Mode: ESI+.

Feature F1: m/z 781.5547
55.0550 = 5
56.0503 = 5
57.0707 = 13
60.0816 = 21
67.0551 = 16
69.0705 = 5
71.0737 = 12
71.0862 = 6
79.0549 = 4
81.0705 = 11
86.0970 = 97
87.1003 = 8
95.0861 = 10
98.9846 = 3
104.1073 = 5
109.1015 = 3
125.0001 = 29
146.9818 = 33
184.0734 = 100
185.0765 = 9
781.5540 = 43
Tentative composition C42H80NNaO8P+. The selected precursor is its M+1 isotope peak. (p = 0.67). tR 13.5 min.

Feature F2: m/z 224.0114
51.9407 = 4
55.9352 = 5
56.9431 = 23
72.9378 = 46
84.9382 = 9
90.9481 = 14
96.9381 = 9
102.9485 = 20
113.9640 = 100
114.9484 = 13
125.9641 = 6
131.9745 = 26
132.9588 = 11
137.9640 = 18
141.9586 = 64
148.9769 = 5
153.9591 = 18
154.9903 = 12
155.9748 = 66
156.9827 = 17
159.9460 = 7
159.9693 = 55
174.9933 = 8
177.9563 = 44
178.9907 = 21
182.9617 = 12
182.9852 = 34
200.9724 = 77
Reads as inorganic or metal-containing ion. (p = 0.80). tR 13.5 min.

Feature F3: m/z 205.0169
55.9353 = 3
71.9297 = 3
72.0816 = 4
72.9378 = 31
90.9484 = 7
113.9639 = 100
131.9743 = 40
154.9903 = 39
Reads as inorganic or metal-containing ion. (p = 0.80). tR 13.5 min.

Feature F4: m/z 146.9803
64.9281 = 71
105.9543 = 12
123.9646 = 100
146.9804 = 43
Reads as inorganic or metal-containing ion. (p = 0.80). tR 13.6 min.

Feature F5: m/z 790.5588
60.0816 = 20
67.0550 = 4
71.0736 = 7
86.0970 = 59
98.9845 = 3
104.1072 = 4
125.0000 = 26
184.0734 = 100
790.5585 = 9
A weak lead: PC 34:2;O2, C42H80NO10P, [M+H]+. (p = 0.64). tR 13.6 min.
Peak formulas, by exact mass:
  m/z 790.5585 C42H81NO10P+ (precursor)
  m/z 184.0734 C5H15NO4P+
  m/z 125.0000 C2H6O4P+
  m/z 86.0970 C5H12N+
  m/z 60.0816 C3H10N+

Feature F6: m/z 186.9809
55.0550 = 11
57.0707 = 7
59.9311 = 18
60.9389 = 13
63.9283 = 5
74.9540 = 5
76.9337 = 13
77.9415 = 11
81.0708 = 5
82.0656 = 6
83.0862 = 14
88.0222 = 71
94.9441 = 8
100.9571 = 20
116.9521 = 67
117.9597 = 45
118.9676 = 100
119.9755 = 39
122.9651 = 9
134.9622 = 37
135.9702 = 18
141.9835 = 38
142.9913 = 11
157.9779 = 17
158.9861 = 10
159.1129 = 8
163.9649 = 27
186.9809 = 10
Reads as inorganic or metal-containing ion. (p = 0.80). tR 13.6 min.

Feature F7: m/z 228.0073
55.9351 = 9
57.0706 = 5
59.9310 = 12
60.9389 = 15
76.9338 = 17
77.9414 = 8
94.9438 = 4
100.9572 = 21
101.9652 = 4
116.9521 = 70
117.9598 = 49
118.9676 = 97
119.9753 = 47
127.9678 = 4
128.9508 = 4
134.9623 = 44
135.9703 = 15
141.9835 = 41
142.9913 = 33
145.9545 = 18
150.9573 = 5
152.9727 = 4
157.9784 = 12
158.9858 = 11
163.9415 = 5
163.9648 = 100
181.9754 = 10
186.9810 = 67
Reads as inorganic or metal-containing ion. (p = 0.80). tR 13.7 min.

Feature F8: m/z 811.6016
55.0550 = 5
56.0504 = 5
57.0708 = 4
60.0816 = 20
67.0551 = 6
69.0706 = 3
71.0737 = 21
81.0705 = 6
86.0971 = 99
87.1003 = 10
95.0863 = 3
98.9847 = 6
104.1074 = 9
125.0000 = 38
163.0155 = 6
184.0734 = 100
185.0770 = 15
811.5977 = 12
No formula scored well. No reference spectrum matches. tR 13.7 min.

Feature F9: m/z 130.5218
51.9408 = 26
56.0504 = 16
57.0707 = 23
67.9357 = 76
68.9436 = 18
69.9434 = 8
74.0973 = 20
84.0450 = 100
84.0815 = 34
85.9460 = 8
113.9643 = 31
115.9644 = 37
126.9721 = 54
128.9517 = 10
Reads as inorganic or metal-containing ion. (p = 0.80). tR 13.7 min.

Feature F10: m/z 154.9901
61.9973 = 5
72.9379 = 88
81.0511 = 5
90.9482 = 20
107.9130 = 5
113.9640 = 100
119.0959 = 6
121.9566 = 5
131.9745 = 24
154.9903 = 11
Reads as inorganic or metal-containing ion. (p = 0.80). tR 13.7 min.

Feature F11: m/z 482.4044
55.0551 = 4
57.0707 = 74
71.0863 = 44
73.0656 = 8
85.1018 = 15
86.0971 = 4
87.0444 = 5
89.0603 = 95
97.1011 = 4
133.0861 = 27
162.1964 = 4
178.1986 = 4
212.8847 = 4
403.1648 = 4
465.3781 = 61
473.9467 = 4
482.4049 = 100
C25H56NO7+; most likely C25H52O7 as [M+NH4]+. No structure assigned. Class: Organooxygen compounds. (p = 0.88). tR 13.8 min.
Structure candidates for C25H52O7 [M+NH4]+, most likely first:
  CCCCCCCCCCCCCOCCOCCOCCOCCOCCOCCO: 0.48
  CC(C)CCCCCCCCCCOCCOCCOCCOCCOCCOCCO: 0.07
  none of these: 0.45
Peak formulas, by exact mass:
  m/z 482.4049 C25H56NO7+ (precursor)
  m/z 87.0444 C4H7O2+
  m/z 85.1018 C6H13+
  m/z 73.0656 C4H9O+
  m/z 71.0863 C5H11+
  m/z 57.0707 C4H9+
  m/z 55.0551 C4H7+

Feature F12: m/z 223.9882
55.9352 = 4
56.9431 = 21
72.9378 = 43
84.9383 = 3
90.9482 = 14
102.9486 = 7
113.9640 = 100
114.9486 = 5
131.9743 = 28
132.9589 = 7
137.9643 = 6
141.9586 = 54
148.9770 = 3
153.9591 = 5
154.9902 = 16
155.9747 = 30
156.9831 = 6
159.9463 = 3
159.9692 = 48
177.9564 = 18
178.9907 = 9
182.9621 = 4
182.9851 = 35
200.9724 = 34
Reads as inorganic or metal-containing ion. (p = 0.80). tR 13.8 min.

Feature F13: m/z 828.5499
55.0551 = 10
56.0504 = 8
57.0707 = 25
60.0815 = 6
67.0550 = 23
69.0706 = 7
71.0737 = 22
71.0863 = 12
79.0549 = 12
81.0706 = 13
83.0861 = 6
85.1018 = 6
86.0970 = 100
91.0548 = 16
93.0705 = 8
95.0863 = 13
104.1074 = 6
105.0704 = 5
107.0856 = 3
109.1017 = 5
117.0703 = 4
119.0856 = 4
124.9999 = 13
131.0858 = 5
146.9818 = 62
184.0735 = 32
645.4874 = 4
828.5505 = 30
C46H80NNaO8P+; most likely C46H80NO8P as [M+Na]+. No structure assigned. Class: Glycerophospholipids. (p = 0.81). tR 13.8 min.
Peak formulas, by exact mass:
  m/z 828.5505 C46H80NNaO8P+ (precursor)
  m/z 146.9818 C2H5NaO4P+
  m/z 131.0858 C10H11+
  m/z 119.0856 C9H11+
  m/z 109.1017 C8H13+
  m/z 105.0704 C8H9+
  m/z 104.1074 C5H14NO+
  m/z 95.0863 C7H11+
  m/z 93.0705 C7H9+
  m/z 91.0548 C7H7+
  m/z 86.0970 C5H12N+
  m/z 85.1018 C6H13+
  m/z 83.0861 C6H11+
  m/z 81.0706 C6H9+
  m/z 79.0549 C6H7+
  m/z 71.0863 C5H11+
  m/z 69.0706 C5H9+
  m/z 67.0550 C5H7+
  m/z 60.0815 C3H10N+
  m/z 57.0707 C4H9+
  m/z 56.0504 C3H6N+
  m/z 55.0551 C4H7+

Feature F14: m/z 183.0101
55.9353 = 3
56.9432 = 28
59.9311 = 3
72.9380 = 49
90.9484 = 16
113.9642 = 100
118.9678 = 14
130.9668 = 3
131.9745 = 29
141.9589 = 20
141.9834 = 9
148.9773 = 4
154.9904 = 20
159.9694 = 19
Reads as inorganic or metal-containing ion. (p = 0.80). tR 13.8 min.

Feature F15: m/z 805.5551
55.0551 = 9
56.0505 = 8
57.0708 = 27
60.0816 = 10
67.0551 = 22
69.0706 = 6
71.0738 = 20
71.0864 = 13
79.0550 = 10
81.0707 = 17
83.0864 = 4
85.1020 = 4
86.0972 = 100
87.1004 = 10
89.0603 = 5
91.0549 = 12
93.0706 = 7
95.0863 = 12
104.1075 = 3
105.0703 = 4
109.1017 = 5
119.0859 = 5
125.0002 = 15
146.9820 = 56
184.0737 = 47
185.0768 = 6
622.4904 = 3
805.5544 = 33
No formula scored well. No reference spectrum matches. tR 13.9 min.

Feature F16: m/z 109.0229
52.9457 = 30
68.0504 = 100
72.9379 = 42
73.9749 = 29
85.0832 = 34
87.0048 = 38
Reads as inorganic or metal-containing ion. A better scan would help confirm this. (p = 0.78). tR 13.9 min.

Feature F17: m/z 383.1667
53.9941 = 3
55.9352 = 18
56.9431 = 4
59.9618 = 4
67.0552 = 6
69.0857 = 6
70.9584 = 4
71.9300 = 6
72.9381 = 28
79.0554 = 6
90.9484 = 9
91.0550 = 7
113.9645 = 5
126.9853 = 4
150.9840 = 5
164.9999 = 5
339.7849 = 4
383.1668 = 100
No formula scored well. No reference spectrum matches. tR 13.9 min.

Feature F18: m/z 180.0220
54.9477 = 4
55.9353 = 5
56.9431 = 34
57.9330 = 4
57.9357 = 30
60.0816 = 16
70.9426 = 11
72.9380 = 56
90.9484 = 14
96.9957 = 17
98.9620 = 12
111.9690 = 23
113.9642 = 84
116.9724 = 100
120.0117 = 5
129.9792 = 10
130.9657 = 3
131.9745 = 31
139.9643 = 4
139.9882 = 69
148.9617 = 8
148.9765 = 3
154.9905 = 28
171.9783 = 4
Reads as inorganic or metal-containing ion. (p = 0.80). tR 13.9 min.

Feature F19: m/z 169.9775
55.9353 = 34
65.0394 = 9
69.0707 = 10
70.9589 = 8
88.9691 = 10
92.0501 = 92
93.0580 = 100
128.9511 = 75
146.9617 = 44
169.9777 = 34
Reads as inorganic or metal-containing ion. (p = 0.80). tR 13.9 min.

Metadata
Organism or sample type: Mus musculus
Acquired on: Q Exactive
Preparation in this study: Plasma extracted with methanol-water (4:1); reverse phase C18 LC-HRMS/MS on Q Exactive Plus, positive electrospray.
Sample: strain: C57Bl/6j; health: healthy; extract: methanol-water (4:1); method: C18 positive, Q Exactive Plus; material: blood plasma; treatment: prebiotic
Data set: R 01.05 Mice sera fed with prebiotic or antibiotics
